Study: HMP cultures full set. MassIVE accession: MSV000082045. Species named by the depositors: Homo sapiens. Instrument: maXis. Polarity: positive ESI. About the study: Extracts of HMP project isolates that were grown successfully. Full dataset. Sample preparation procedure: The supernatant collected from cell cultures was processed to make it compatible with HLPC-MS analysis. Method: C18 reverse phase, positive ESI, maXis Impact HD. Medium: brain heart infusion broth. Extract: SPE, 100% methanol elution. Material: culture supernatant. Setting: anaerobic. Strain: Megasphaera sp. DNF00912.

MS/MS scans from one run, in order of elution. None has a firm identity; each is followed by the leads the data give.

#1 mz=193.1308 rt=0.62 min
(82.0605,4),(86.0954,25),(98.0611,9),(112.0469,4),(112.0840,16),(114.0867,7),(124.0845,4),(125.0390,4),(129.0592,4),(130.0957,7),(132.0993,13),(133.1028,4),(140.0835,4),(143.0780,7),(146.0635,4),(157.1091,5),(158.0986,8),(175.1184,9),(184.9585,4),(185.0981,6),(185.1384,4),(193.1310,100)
Precursor loses 2 H2O to 157.1091. By mass alone: 86.0954 C5H12N+. Commonly read as 86.0954 (leucine or isoleucine immonium), though other structures fit.

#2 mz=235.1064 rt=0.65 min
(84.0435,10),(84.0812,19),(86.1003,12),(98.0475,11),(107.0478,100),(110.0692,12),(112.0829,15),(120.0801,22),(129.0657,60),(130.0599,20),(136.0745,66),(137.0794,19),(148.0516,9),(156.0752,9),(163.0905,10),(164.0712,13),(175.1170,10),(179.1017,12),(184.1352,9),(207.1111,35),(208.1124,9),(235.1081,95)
Best ion formula, uncertain: C12H15N2O3+. Confidence 0.83.
Possible structures for C12H14N2O3 [M+H]+ (probability): cyclo(L-Tyr-Ala), CC1NC(=O)C(Cc2ccc(O)cc2)NC1=O, p=14%; other, p=86%
Assigned peaks: m/z 84.0435 C4H6NO+ loss of C8H9NO2; m/z 84.0812 C5H10N+ loss of C7H5NO3; m/z 107.0478 C7H7O+ loss of C5H8N2O2; m/z 129.0657 C5H9N2O2+ loss of C7H6O; m/z 136.0745 C8H10NO+ loss of C4H5NO2; m/z 164.0712 C9H10NO2+ loss of C3H5NO; m/z 207.1111 C11H15N2O2+ loss of CO; m/z 235.1081 C12H15N2O3+ precursor

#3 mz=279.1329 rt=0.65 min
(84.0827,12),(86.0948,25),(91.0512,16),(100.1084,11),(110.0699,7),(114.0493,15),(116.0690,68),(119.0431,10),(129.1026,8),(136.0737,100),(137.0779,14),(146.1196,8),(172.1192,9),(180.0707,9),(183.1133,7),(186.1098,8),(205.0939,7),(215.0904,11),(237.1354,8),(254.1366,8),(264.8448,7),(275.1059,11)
[M+H]+ of C14H18N2O4; probably tyrosyl-proline, NC(Cc1ccc(O)cc1)C(=O)N1CCCC1C(=O)O or a near isomer. Confidence 0.75.
Possible structures for C14H18N2O4 [M+H]+ (probability): tyrosyl-proline, NC(Cc1ccc(O)cc1)C(=O)N1CCCC1C(=O)O, p=32%; other, p=68%
Assigned peaks: m/z 116.0690 C5H10NO2+ loss of C9H9NO2; m/z 129.1026 C6H13N2O+ loss of C8H6O3; m/z 183.1133 C9H15N2O2+ loss of C5H4O2

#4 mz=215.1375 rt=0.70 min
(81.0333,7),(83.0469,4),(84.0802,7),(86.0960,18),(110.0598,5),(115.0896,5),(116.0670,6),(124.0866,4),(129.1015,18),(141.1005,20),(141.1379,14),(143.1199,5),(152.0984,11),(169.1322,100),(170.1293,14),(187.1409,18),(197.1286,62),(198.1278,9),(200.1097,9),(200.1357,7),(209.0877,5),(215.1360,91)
Precursor loses CH2O2 to 169.1322, C2H2O3 to 141.1379. Ranked ion formulas (unconfirmed): C10H19N2O3+ (56% of fragment height). The first would be C10H18N2O3 as [M+H]+. If C10H19N2O3+: fragments: 197.1286 C10H17N2O2+, 169.1322 C9H17N2O+, 141.1379 C8H17N2+, 129.1015 C6H13N2O+, 110.0598 C6H8NO+, 86.0960 C5H12N+, 84.0802 C5H10N+, 81.0333 C5H5O+.

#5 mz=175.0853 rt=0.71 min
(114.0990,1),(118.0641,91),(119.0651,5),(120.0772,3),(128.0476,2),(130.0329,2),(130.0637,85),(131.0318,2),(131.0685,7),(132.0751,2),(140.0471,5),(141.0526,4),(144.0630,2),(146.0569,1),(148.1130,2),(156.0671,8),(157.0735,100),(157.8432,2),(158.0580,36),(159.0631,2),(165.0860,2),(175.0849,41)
Ion C10H11N2O+, likely [M+H]+ of C10H10N2O; structure open. This scan alone may not settle the call. Confidence 0.84.
Possible structures for C10H10N2O [M+H]+ (probability): 2-amino-1-(1H-indol-3-yl)ethanone, NCC(=O)c1c[nH]c2ccccc12, p=28%; other, p=72%
Assigned peaks: m/z 118.0641 C8H8N+ loss of C2H3NO; m/z 130.0637 C9H8N+ loss of CH3NO; m/z 175.0849 C10H11N2O+ precursor

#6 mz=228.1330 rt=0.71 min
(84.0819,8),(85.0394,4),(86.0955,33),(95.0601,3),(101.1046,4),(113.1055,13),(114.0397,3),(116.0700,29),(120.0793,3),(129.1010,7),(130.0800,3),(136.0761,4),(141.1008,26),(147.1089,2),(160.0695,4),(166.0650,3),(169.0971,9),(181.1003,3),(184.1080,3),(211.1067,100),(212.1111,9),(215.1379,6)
Ion C10H18N3O3+, likely [M+H]+ of C10H17N3O3; structure open. This scan alone may not settle the call. Confidence 0.84.
Possible structures for C10H17N3O3 [M+H]+ (probability): CC(C)CC1NC(=O)C(CC(N)=O)NC1=O, p=25%; Cordycedipeptide A, CCC(C)C1NC(=O)C(CC(N)=O)NC1=O, p=10%; other, p=65%
Assigned peaks: m/z 85.0394 C3H5N2O+ loss of C7H13NO2; m/z 86.0955 C5H12N+ loss of C5H6N2O3; m/z 116.0700 C5H10NO2+ loss of C5H8N2O; m/z 129.1010 C6H13N2O+ loss of C4H5NO2; m/z 141.1008 C7H13N2O+ loss of C3H5NO2; m/z 169.0971 C8H13N2O2+ loss of C2H5NO; m/z 211.1067 C10H15N2O3+ loss of NH3

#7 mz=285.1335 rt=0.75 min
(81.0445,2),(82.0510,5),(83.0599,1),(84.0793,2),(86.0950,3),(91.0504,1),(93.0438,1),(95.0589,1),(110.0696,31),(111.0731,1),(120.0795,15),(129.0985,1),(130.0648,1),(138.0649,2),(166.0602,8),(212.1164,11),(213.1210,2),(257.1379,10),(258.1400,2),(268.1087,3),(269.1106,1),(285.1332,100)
Ion formula C15H17N4O2+; adduct and structure open. Confidence 1.00.
Possible structures (probability): CYCLO(-HIS-PHE), O=C1NC(Cc2cnc[nH]2)C(=O)NC1Cc1ccccc1 as [M+H]+, p=49%; Phe-his, NC(Cc1ccccc1)C(=O)NC(Cc1cnc[nH]1)C(=O)O as [M+H-H2O]+, p=14%; other, p=37%
Assigned peaks: m/z 81.0445 C4H5N2+; m/z 83.0599 C4H7N2+; m/z 84.0793 C5H10N+; m/z 86.0950 C5H12N+ loss of C10H5N3O2; m/z 138.0649 C6H8N3O+ loss of C9H9NO; m/z 166.0602 C7H8N3O2+ loss of C8H9N; m/z 212.1164 C13H14N3+ loss of C2H3NO2; m/z 257.1379 C14H17N4O+ loss of CO; m/z 268.1087 C15H14N3O2+ loss of NH3; m/z 285.1332 C15H17N4O2+ precursor

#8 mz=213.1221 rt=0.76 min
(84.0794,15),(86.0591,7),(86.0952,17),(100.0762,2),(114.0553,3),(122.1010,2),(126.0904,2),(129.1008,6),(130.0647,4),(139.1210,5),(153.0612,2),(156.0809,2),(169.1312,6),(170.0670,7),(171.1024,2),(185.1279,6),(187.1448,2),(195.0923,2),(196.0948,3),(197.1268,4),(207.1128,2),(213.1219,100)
Ion C10H17N2O3+, likely [M+H]+ of C10H16N2O3; structure open. This scan alone may not settle the call. Confidence 0.76.
Assigned peaks: m/z 84.0794 C5H10N+ loss of C5H7NO3; m/z 86.0591 C4H8NO+ loss of C6H9NO2; m/z 86.0952 C5H12N+ loss of C5H5NO3; m/z 100.0762 C5H10NO+ loss of C5H7NO2; m/z 114.0553 C5H8NO2+ loss of C5H9NO; m/z 126.0904 C7H12NO+ loss of C3H5NO2; m/z 129.1008 C6H13N2O+ loss of C4H4O2; m/z 130.0647 C9H8N+ loss of CH9NO3; m/z 170.0670 C7H10N2O3+•; m/z 171.1024 C9H15O3+ loss of CH2N2; m/z 185.1279 C9H17N2O2+ loss of CO; m/z 196.0948 C10H14NO3+ loss of NH3; m/z 213.1219 C10H17N2O3+ precursor

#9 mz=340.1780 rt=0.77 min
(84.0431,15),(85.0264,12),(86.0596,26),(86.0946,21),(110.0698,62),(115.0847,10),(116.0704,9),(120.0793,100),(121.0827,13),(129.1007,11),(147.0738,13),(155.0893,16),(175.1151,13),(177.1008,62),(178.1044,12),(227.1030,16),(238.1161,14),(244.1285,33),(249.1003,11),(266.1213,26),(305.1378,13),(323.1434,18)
Tentatively Alogliptin, Cn1c(=O)cc(N2CCCC(N)C2)n(Cc2ccccc2C#N)c1=O (C18H21N5O2, [M+H]+). This scan alone may not settle the call. Confidence 0.55.
Possible structures for C18H21N5O2 [M+H]+ (probability): Alogliptin, Cn1c(=O)cc(N2CCCC(N)C2)n(Cc2ccccc2C#N)c1=O, p=55%; other, p=45%
Assigned peaks: m/z 86.0596 C4H8NO+; m/z 110.0698 C5H8N3+; m/z 116.0704 C5H10NO2+; m/z 177.1008 C10H13N2O+ loss of C8H9N3O; m/z 227.1030 C13H13N3O+•; m/z 305.1378 C18H17N4O+ loss of H2O + NH3

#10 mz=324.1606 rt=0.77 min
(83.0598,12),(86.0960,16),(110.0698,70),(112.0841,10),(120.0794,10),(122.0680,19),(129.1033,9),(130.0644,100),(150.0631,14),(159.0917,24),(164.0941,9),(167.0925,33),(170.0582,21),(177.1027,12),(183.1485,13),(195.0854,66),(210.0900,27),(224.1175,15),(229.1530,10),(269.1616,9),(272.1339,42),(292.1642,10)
Best ion formula, uncertain: C20H22NO3+. This scan alone may not settle the call.

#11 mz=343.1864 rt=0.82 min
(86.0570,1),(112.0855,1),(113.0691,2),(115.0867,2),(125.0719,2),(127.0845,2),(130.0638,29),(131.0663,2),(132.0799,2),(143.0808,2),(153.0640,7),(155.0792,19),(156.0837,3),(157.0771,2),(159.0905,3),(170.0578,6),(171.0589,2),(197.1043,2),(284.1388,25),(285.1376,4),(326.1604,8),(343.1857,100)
Tentatively NC(N)=NCCCC1NC(=O)C(Cc2c[nH]c3ccccc23)NC1=O or a related isomer (C17H22N6O2, [M+H]+). Confidence 0.53.
Possible structures for C17H22N6O2 [M+H]+ (probability): NC(N)=NCCCC1NC(=O)C(Cc2c[nH]c3ccccc23)NC1=O, p=53%; other, p=47%
Assigned peaks: m/z 112.0855 C5H10N3+; m/z 115.0867 C5H11N2O+; m/z 130.0638 C9H8N+; m/z 132.0799 C9H10N+; m/z 143.0808 C6H11N2O2+; m/z 153.0640 C5H7N5O+•; m/z 155.0792 C5H9N5O+•; m/z 159.0905 C10H11N2+ loss of C7H12N4O2; m/z 170.0578 C9H6N4+•; m/z 284.1388 C16H18N3O2+ loss of CH5N3; m/z 326.1604 C17H20N5O2+ loss of NH3; m/z 343.1857 C17H23N6O2+ precursor

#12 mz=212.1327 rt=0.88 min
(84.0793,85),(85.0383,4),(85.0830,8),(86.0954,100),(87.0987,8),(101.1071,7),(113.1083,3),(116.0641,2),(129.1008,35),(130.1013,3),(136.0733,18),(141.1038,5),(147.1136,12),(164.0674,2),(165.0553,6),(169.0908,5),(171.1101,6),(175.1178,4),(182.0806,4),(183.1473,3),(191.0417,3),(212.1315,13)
No annotation.

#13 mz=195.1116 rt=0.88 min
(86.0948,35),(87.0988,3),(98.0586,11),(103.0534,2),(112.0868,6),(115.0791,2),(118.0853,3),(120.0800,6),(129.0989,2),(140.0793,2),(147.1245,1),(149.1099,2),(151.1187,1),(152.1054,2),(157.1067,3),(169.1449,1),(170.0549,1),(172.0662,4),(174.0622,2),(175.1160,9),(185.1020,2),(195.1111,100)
Ion formula C10H15N2O2+; adduct and structure open. This scan alone may not settle the call.

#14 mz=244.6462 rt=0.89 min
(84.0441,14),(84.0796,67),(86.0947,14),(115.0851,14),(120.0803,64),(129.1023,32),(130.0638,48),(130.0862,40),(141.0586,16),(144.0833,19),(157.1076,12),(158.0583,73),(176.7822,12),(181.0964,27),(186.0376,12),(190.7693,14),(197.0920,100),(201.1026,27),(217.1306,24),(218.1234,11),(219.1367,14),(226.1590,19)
No annotation.

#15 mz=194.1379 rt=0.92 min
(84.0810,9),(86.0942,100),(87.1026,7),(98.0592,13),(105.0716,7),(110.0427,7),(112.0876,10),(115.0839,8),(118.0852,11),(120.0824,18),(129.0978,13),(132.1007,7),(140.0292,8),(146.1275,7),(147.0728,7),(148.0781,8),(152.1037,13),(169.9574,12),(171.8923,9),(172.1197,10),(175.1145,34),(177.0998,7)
Best ion formula, uncertain: C8H20NO4+. This scan alone may not settle the call. Some main peaks are unassigned, so the spectrum may be mixed.

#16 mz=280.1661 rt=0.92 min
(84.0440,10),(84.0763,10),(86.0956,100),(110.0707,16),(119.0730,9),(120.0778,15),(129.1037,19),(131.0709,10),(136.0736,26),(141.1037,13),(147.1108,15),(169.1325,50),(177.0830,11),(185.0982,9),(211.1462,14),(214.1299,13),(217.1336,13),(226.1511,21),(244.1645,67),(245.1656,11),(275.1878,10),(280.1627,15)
Best ion formula, uncertain: C14H22N3O3+. This scan alone may not settle the call. Confidence 0.86.
Assigned peaks: m/z 84.0440 C4H6NO+ loss of C10H16N2O2; m/z 86.0956 C5H12N+ loss of C9H10N2O3; m/z 110.0707 C5H8N3+ loss of C9H14O3; m/z 131.0709 C6H11O3+ loss of C8H11N3; m/z 169.1325 C9H17N2O+ loss of C5H5NO2; m/z 217.1336 C13H17N2O+ loss of CH5NO2; m/z 280.1627 C14H22N3O3+ precursor

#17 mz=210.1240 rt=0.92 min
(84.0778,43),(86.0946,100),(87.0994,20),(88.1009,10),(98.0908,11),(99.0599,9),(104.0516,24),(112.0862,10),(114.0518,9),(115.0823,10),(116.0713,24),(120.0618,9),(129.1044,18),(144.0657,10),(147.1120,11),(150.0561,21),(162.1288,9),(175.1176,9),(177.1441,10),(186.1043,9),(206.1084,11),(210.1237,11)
Ion formula C10H16N3O2+; adduct and structure open. This ion alone may not settle the call. Some main peaks are unassigned, so the spectrum may be mixed.

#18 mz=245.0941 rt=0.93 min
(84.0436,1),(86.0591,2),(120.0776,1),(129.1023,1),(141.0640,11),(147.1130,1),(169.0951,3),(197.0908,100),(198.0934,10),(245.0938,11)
Tentatively CSCCC1NC(=O)C2CC(O)CN2C1=O or a related isomer (C10H16N2O3S, [M+H]+). Confidence 0.62.
Possible structures for C10H16N2O3S [M+H]+ (probability): CSCCC1NC(=O)C2CC(O)CN2C1=O, p=62%; other, p=38%
Assigned peaks: m/z 197.0908 C9H13N2O3+ loss of CH4S; m/z 245.0938 C10H17N2O3S+ precursor

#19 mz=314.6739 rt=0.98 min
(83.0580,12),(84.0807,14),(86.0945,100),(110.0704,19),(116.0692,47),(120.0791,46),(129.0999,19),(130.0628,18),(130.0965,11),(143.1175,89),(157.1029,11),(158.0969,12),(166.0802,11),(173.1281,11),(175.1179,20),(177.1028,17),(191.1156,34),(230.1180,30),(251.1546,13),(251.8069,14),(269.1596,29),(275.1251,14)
By mass alone: 84.0807 C5H10N+.

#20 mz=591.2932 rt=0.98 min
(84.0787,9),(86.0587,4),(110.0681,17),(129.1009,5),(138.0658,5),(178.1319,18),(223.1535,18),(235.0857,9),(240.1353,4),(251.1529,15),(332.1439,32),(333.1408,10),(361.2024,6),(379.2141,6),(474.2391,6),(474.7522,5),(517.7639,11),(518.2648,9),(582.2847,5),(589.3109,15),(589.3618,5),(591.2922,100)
By mass alone: 86.0587 C4H8NO+.

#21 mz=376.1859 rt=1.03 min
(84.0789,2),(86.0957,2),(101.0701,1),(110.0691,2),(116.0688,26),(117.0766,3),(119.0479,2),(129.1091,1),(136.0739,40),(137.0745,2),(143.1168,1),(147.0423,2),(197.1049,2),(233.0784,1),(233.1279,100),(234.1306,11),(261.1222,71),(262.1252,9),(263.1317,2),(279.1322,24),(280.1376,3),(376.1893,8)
[M+H]+ of C19H25N3O5; probably Pro-Tyr-Pro, O=C(NC(Cc1ccc(O)cc1)C(=O)N1CCCC1C(=O)O)C1CCCN1 or a near isomer. Confidence 0.74.
Possible structures for C19H25N3O5 [M+H]+ (probability): Pro-Tyr-Pro, O=C(NC(Cc1ccc(O)cc1)C(=O)N1CCCC1C(=O)O)C1CCCN1, p=74%; other, p=26%
Assigned peaks: m/z 233.1279 C13H17N2O2+ loss of C6H9NO3; m/z 261.1222 C14H17N2O3+ loss of C5H9NO2; m/z 279.1322 C14H19N2O4+ loss of C5H7NO; m/z 376.1893 C19H26N3O5+ precursor

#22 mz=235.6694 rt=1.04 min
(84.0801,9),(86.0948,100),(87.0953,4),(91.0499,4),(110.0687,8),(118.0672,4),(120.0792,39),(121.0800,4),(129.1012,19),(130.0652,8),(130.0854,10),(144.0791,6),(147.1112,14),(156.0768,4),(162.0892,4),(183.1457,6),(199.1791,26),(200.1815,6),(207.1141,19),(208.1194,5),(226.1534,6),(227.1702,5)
Unassigned.
